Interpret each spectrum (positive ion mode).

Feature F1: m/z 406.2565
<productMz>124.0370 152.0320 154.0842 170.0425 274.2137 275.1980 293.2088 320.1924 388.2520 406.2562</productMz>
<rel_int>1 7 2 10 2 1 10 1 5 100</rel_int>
<annotation>"C4H7NNaO2+" "C5H7NNaO3+" "C6H13NNaO2+" "C5H9NNaO4+" "C16H29NNaO+" "C16H28NaO2+" "C16H30NaO3+" "" "" "C21H37NNaO5+ precursor"</annotation>
ID: Probably FA 16:1 amide of glutamic acid, C21H37NO5, as [M+Na]+. Estimated probability 0.74. tR 6.5 min.

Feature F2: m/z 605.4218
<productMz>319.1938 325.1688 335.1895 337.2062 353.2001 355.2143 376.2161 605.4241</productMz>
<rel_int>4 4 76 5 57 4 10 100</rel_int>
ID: Tentative composition C30H62NaO10+. Another ion of the same compound would help confirm this. tR 6.6 min.

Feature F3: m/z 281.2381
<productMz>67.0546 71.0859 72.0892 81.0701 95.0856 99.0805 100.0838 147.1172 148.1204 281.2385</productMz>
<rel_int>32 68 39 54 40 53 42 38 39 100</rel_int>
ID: By mass alone: 81.0701 C6H9+, 71.0859 C5H11+, 67.0546 C5H7+. No confident formula. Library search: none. tR 6.8 min.

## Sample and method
Source given for the study: Bacteria
Instrument: Q Exactive
Strain: JB182
Title: Cheese culture extracts 20190516
Repository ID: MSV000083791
